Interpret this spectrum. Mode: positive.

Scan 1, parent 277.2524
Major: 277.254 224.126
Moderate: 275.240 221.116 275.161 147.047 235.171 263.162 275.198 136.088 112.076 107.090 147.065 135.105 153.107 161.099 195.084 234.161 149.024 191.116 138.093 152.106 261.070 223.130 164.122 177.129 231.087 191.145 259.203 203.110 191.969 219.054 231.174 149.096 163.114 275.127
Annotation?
Tentative composition C19H33O+. It comes off at 7.1 min.

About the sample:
Species: Tunicata
MS platform: Bruker Maxis qTOF
Study design: Extracts of South African tunicates were profiled by LC-MS/MS for molecular networking. The runs are individual collected specimens with no designed comparison.
Preparation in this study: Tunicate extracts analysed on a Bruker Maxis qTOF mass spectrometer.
Material: tunicate extract
Method: Bruker Maxis qTOF
Setting: South Africa marine collection
Dataset: South African Tunicate Collection
